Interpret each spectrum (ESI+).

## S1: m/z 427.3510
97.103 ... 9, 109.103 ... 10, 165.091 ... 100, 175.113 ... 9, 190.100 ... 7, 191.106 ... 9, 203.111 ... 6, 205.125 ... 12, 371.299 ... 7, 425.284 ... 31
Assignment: No formula scored well. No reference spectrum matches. Elutes at 6.0 min.

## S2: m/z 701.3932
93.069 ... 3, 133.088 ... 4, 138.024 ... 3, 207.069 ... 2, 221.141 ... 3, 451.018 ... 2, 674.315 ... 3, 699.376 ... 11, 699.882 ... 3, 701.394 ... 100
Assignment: Ion formula probably C30H62NaO16+. Another ion of the same compound would help confirm this. Elutes at 2.5 min.

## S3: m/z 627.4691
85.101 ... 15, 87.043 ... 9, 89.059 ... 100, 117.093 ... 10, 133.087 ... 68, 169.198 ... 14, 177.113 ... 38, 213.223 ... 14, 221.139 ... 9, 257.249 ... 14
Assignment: Tentatively CCCCCCCCCCCCOCCOCCOCCOCCOCCOCCOCCOCCOCCOCCO or a related isomer (C32H66O11, [M+H]+). Likely class: Organooxygen compounds. Confidence 0.54. Elutes at 4.7 min.
Peak assignments: 85.101 C6H13+; 89.059 C4H9O2+; 133.087 C6H13O3+; 177.113 C8H17O4+; 221.139 C10H21O5+
Ranked candidates for C32H66O11 [M+H]+: CCCCCCCCCCCCOCCOCCOCCOCCOCCOCCOCCOCCOCCOCCO (54%); none of these (46%)

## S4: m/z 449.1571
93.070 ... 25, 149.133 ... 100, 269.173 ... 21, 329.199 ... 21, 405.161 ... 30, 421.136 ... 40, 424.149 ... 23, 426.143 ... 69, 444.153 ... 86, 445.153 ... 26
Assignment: Low-mass fragments fit 93.070 C7H9+. No formula scored well. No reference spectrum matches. Elutes at 3.6 min.

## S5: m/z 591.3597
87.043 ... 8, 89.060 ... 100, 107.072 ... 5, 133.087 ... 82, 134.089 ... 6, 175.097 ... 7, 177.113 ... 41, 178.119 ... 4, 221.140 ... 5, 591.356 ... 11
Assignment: [M+H]+ of C26H54O14, probably HO-PEG13-OH, OCCOCCOCCOCCOCCOCCOCCOCCOCCOCCOCCOCCOCCO. Likely class: Organooxygen compounds. A better scan would help confirm this. Confidence 0.87. Elutes at 2.4 min.
Peak assignments: 89.060 C4H9O2+ from *CCOCCO; 133.087 C6H13O3+ from *CCOCCOCCO; 175.097 C8H15O4+; 591.356 C26H55O14+ precursor
Ranked candidates for C26H54O14 [M+H]+: HO-PEG13-OH, OCCOCCOCCOCCOCCOCCOCCOCCOCCOCCOCCOCCOCCO (87%); none of these (13%)

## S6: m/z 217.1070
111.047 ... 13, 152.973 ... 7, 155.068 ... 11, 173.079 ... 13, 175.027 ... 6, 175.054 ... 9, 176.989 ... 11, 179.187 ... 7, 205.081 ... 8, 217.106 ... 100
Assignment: Ion formula probably C10H17O5+. This spectrum alone may not be enough to confirm it. Elutes at 1.3 min.

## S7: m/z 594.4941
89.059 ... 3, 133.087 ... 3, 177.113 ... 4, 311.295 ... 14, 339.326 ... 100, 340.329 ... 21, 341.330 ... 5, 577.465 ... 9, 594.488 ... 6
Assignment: C32H68NO8+; most likely C32H64O8 as [M+NH4]+. No structure assigned. Much of the strong signal is not assigned to this ion. Elutes at 7.3 min.

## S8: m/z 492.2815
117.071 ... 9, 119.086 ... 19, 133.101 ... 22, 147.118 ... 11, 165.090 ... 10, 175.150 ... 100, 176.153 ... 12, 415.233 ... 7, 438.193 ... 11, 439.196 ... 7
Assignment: Ion formula probably C23H42NO10+. Much of the strong signal is not assigned to this ion. Elutes at 3.7 min.

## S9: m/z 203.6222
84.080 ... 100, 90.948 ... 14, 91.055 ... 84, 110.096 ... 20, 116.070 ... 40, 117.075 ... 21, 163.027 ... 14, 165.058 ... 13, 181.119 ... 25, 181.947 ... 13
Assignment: No formula scored well. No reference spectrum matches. Elutes at 0.8 min.

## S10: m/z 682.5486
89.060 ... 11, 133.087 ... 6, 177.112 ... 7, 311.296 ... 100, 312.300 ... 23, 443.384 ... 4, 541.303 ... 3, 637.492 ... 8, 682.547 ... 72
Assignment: Tentatively CCCCCCCCCCCCCCCCCC(=O)OCCOCCOCCOCCOCCOCCOCCOCCOCC or a related isomer (C36H72O10, [M+NH4]+). Likely class: Fatty Acyls. Confidence 0.64. Elutes at 6.5 min.
Peak assignments: 311.296 C20H39O2+; 637.492 C34H69O10+ (C2H7N lost); 682.547 C36H76NO10+ precursor
Ranked candidates for C36H72O10 [M+NH4]+: CCCCCCCCCCCCCCCCCC(=O)OCCOCCOCCOCCOCCOCCOCCOCCOCC (64%); CCCCCCCCC=CCCCCCCCCOCCOCCOCCOCCOCCOCCOCCOCCOCCO (4%); none of these (32%)

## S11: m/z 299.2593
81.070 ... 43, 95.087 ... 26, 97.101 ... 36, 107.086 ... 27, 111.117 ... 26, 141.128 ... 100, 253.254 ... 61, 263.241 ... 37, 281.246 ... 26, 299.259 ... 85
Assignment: C18H35O3+; most likely C18H34O3 as [M+H]+. No structure assigned. Confidence 0.74. Elutes at 5.2 min.
Peak assignments: 81.070 C6H9+; 97.101 C7H13+; 107.086 C8H11+; 111.117 C8H15+; 141.128 C9H17O+; 281.246 C18H33O2+ (H2O lost); 299.259 C18H35O3+ precursor
Ranked candidates for C18H34O3 [M+H]+: 10-Oxooctadecanoic acid, CCCCCCCCC(=O)CCCCCCCCC(=O)O (27%); FA 18:1+1O, CCCCCCCCC1OC1CCCCCCCC(=O)O (6%); none of these (67%)

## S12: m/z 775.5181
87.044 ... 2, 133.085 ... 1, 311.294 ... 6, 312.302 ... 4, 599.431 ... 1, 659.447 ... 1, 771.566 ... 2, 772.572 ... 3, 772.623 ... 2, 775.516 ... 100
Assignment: Low-mass fragments fit 87.044 C4H7O2+. No formula scored well. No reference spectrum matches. Elutes at 6.7 min.

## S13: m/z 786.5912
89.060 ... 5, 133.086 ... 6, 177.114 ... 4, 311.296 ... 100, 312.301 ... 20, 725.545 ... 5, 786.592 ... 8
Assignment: Low-mass fragments fit 133.086 C6H13O3+, 89.060 C4H9O2+. No formula scored well. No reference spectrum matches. Elutes at 6.4 min.

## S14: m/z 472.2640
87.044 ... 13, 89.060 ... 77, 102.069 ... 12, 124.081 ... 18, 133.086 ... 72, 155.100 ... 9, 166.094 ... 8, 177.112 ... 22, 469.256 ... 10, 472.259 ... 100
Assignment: Low-mass fragments fit 89.060 C4H9O2+, 87.044 C4H7O2+. Often a marker: 89.060 (polyethylene glycol unit); isomers are possible. No formula scored well. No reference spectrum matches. Elutes at 2.6 min.

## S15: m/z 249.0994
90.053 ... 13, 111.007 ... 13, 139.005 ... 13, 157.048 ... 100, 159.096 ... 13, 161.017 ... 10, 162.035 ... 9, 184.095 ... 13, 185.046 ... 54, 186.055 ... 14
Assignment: Ranked ion formulas (unconfirmed): C11H13N4O3+ 0.24. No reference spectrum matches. Elutes at 0.9 min.

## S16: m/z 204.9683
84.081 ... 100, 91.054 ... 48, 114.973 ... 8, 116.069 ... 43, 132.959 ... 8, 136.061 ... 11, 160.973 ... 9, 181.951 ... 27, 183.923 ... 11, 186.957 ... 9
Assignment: No formula scored well. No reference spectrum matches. Elutes at 1.4 min.

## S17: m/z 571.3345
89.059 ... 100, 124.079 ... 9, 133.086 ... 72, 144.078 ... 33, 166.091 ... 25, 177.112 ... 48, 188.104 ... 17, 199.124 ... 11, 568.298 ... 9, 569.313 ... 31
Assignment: Low-mass fragments fit 89.059 C4H9O2+. Often a marker: 89.059 (polyethylene glycol unit); isomers are possible. No formula scored well. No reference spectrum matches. Elutes at 2.7 min.

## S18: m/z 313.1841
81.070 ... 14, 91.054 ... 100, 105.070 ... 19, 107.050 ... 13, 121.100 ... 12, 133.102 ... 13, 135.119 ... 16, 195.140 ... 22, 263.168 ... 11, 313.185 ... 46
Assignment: Ion formula probably C17H29O3S+. A better scan would help confirm this. Confidence 0.79. Elutes at 3.6 min.
Peak assignments: 81.070 C6H9+; 91.054 C7H7+; 105.070 C8H9+; 107.050 C7H7O+; 121.100 C9H13+; 133.102 C10H13+; 263.168 C13H27O3S+ (C4H2 lost); 313.185 C17H29O3S+ precursor

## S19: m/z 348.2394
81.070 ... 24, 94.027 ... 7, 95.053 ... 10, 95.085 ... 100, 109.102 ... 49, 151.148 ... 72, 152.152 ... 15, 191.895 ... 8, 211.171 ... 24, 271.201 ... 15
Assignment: Ion formula probably C17H34NO6+. A better scan would help confirm this. Confidence 0.73. Elutes at 3.9 min.
Peak assignments: 81.070 C6H9+; 95.085 C7H11+; 109.102 C8H13+; 151.148 C11H19+

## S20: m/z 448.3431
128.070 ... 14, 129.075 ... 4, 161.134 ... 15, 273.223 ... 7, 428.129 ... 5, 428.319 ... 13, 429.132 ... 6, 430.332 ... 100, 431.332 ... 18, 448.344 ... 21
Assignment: Ion formula C27H46NO4+; adduct and structure open. Likely class: Steroids and steroid derivatives. A better scan would help confirm this. Confidence 0.98. Elutes at 3.0 min.
Peak assignments: 128.070 C6H10NO2+; 430.332 C27H44NO3+ (H2O lost); 448.344 C27H46NO4+ precursor

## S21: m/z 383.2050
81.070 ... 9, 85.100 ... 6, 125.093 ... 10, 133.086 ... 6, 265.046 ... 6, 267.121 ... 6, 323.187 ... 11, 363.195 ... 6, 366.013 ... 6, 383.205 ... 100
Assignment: Low-mass fragments fit 133.086 C6H13O3+, 85.100 C6H13+, 81.070 C6H9+. Often a marker: 133.086 (polyethylene glycol unit); isomers are possible. No formula scored well. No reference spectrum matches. Elutes at 3.7 min.

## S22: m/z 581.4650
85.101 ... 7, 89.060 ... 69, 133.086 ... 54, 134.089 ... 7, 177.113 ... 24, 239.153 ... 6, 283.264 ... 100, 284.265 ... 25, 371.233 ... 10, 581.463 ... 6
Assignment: C31H65O9+; most likely C31H64O9 as [M+H]+. No structure assigned. Confidence 0.86. Elutes at 5.8 min.
Peak assignments: 85.101 C6H13+; 283.264 C18H35O2+; 581.463 C31H65O9+ precursor
Ranked candidates for C31H64O9 [M+H]+: CCCCCCCCCCCCCCCOCCOCCOCCOCCOCCOCCOCCOCCO (31%); none of these (69%)

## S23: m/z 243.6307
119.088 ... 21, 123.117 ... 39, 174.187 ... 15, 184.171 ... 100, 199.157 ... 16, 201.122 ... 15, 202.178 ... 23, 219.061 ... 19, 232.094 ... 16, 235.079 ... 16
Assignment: No formula scored well. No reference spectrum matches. Elutes at 3.6 min.

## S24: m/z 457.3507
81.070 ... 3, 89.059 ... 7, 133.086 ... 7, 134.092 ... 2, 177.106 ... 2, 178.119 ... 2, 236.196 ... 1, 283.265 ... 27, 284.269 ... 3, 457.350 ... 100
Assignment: Tentatively CCCCCCCCCCCCCCOCCOCCOCCOCCOCCO or a related isomer (C24H50O6, [M+Na]+). Confidence 0.58. Elutes at 5.6 min.
Peak assignments: 81.070 C6H9+; 283.265 C18H35O2+; 457.350 C24H50NaO6+ precursor
Ranked candidates for C24H50O6 [M+Na]+: CCCCCCCCCCCCCCOCCOCCOCCOCCOCCO (58%); none of these (42%)

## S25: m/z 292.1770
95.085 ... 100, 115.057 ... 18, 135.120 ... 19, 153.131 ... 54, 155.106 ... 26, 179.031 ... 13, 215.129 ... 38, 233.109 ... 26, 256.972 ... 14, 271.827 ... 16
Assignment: Ion formula probably C13H26NO6+. A better scan would help confirm this. Much of the strong signal is not assigned to this ion. Elutes at 3.0 min.

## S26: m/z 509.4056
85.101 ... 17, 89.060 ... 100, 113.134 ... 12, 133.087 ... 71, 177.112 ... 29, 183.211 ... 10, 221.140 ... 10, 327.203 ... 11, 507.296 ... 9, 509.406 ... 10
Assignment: C27H57O8+; most likely C27H56O8 as [M+H]+. No structure assigned. A better scan would help confirm this. Confidence 0.84. Elutes at 5.2 min.
Peak assignments: 85.101 C6H13+; 183.211 C13H27+; 327.203 C14H31O8+; 509.406 C27H57O8+ precursor
Ranked candidates for C27H56O8 [M+H]+: CCCCCCCCCCCCCOCCOCCOCCOCCOCCOCCOCCO (22%); CC(C)CCCCCCCCCCOCCOCCOCCOCCOCCOCCOCCO (9%); none of these (69%)

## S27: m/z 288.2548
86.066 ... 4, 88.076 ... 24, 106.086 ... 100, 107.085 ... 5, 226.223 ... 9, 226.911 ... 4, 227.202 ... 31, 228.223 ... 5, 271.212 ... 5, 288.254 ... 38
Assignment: C16H34NO3+; most likely C16H33NO3 as [M+H]+. No structure assigned. Likely class: Carboxylic acids and derivatives. A better scan would help confirm this. Confidence 0.91. Elutes at 3.8 min.
Peak assignments: 88.076 C4H10NO+; 106.086 C4H12NO2+; 107.085 C8H11+; 227.202 C14H27O2+ (C2H7NO lost); 288.254 C16H34NO3+ precursor

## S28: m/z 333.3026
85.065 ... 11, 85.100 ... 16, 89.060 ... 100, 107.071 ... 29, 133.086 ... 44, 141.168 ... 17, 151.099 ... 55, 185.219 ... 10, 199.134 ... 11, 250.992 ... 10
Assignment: Low-mass fragments fit 133.086 C6H13O3+, 89.060 C4H9O2+, 85.100 C6H13+. Often a marker: 133.086 (polyethylene glycol unit), 89.060 (polyethylene glycol unit); isomers are possible. No formula scored well. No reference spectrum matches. Elutes at 5.5 min.

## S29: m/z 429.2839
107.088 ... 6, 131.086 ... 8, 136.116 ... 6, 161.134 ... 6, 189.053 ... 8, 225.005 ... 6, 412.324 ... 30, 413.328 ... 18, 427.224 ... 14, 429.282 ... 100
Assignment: Ion formula probably C21H42NaO7+. Another ion of the same compound would help confirm this. Elutes at 3.3 min.

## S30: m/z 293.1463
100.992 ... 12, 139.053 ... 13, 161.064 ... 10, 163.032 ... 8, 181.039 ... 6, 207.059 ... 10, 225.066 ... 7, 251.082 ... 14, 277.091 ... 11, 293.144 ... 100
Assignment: No formula scored well. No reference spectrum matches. Elutes at 2.3 min.

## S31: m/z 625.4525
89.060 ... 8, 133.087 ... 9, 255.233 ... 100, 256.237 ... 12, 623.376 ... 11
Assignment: [M+H]+ of C32H64O11; probably CCCCCCCCCCCCCC(=O)OCCOCCOCCOCCOCCOCCOCCOCCOCCO or a near isomer. Confidence 0.71. Elutes at 5.1 min.
Peak assignments: 89.060 C4H9O2+; 255.233 C16H31O2+
Ranked candidates for C32H64O11 [M+H]+: CCCCCCCCCCCCCC(=O)OCCOCCOCCOCCOCCOCCOCCOCCOCCO (71%); none of these (29%)

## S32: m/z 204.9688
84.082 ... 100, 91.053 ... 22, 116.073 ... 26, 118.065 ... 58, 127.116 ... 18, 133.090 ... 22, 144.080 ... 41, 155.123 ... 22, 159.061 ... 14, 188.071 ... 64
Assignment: No formula scored well. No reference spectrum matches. Elutes at 0.7 min.

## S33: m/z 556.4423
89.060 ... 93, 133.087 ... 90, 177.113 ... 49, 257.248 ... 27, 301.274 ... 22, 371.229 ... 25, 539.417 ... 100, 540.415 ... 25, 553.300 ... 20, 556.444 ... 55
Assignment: Tentatively Octaethylene glycol monododecyl ether, CCCCCCCCCCCCOCCOCCOCCOCCOCCOCCOCCOCCO or a related isomer (C28H58O9, [M+NH4]+). Confidence 0.62. Elutes at 4.8 min.
Peak assignments: 89.060 C4H9O2+; 133.087 C6H13O3+; 257.248 C16H33O2+; 301.274 C18H37O3+; 371.229 C16H35O9+; 539.417 C28H59O9+ (NH3 lost); 556.444 C28H62NO9+ precursor
Ranked candidates for C28H58O9 [M+NH4]+: Octaethylene glycol monododecyl ether, CCCCCCCCCCCCOCCOCCOCCOCCOCCOCCOCCOCCO (62%); none of these (38%)

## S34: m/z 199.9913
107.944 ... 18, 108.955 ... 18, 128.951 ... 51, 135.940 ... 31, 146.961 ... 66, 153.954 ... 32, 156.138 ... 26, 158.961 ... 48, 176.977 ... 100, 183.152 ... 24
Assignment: Likely inorganic or metal-containing ion. A better scan would help confirm this. Confidence 0.71. Elutes at 2.0 min.

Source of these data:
Organism: Homo sapiens
Instrument: maXis
Extract: 90% ethanol
Material: feces (swab extract)
Dataset: AMG 500 09202016
